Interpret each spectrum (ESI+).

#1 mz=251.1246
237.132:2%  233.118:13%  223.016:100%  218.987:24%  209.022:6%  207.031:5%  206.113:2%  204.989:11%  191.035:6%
Composition C12H20NaO4+; not identified further. Another ion of the same compound would help confirm this. Some main peaks are unassigned, so the spectrum may be mixed. RT 542 s.

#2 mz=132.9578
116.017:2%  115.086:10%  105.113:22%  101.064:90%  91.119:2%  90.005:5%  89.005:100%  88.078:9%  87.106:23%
Reads as inorganic or metal-containing ion. This scan alone may not settle the call. Estimated probability 0.62. RT 542 s.

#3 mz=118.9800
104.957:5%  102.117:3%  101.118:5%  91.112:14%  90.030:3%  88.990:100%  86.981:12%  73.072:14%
Reads as inorganic or metal-containing ion. This scan alone may not settle the call. Estimated probability 0.78. RT 542 s.

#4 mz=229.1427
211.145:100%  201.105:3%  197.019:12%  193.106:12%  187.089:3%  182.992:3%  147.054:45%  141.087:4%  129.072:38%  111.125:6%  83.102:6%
Tentative composition C12H21O4+. This scan alone may not settle the call. Some main peaks are unassigned, so the spectrum may be mixed. RT 547 s.

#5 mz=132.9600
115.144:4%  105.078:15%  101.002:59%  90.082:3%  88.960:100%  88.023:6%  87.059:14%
Reads as inorganic or metal-containing ion. Estimated probability 0.80. RT 561 s.

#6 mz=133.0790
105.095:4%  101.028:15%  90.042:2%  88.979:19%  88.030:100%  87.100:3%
Tentative composition C5H13N2S+. This scan alone may not settle the call. Some main peaks are unassigned, so the spectrum may be mixed. RT 574 s.

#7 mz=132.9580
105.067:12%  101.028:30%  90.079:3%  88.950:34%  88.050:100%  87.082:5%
Reads as inorganic or metal-containing ion. This scan alone may not settle the call. Estimated probability 0.71. RT 583 s.

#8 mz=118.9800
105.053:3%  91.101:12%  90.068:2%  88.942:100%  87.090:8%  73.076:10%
Reads as inorganic or metal-containing ion. This scan alone may not settle the call. Estimated probability 0.78. RT 587 s.

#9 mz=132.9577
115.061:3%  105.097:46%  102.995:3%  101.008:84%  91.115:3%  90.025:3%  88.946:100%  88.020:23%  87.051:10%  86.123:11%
Reads as inorganic or metal-containing ion. This scan alone may not settle the call. Estimated probability 0.68. RT 603 s.

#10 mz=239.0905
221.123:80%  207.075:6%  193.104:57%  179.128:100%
Tentative composition C12H15O5+. This scan alone may not settle the call. Some main peaks are unassigned, so the spectrum may be mixed. RT 609 s.

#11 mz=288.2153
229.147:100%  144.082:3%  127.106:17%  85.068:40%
Tentative composition C15H30NO4+. This scan alone may not settle the call. Some main peaks are unassigned, so the spectrum may be mixed. RT 624 s.

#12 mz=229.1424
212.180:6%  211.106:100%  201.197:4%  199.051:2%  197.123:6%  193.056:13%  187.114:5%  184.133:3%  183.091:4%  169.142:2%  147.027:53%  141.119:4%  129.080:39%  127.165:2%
Composition C12H21O4+; not identified further. This scan alone may not settle the call. Some main peaks are unassigned, so the spectrum may be mixed. RT 624 s.

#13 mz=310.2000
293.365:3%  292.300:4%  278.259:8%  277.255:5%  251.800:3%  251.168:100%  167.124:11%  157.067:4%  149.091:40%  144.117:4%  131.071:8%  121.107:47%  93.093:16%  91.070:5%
Tentative composition C15H29NNaO4+. Another ion of the same compound would help confirm this. Some main peaks are unassigned, so the spectrum may be mixed. RT 625 s.

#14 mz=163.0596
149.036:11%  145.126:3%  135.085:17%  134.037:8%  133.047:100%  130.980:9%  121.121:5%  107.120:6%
Tentative composition C6H11O5+. This scan alone may not settle the call. RT 628 s.

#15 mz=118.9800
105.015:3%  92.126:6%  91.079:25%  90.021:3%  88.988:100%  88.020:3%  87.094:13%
Reads as inorganic or metal-containing ion. This scan alone may not settle the call. Estimated probability 0.78. RT 629 s.

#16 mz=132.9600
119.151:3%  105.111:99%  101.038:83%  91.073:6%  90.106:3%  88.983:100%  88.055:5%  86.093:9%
Reads as inorganic or metal-containing ion. This scan alone may not settle the call. Estimated probability 0.78. RT 636 s.

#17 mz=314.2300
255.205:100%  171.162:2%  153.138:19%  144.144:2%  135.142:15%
Tentative composition C17H32NO4+. This scan alone may not settle the call. Some main peaks are unassigned, so the spectrum may be mixed. RT 646 s.

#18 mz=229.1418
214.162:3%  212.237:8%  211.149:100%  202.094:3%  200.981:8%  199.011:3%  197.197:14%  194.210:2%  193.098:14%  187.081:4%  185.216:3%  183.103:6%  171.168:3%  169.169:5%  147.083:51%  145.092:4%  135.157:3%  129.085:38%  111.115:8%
Tentative composition C12H21O4+. This scan alone may not settle the call. Some main peaks are unassigned, so the spectrum may be mixed. RT 652 s.

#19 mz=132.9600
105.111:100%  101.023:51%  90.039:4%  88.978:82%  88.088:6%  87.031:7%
Reads as inorganic or metal-containing ion. This scan alone may not settle the call. Estimated probability 0.78. RT 662 s.

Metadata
Organism: Homo sapiens
MS platform: LTQ Orbitrap Velos (Thermo Scientific)
Run details: material: maternal plasma
Project: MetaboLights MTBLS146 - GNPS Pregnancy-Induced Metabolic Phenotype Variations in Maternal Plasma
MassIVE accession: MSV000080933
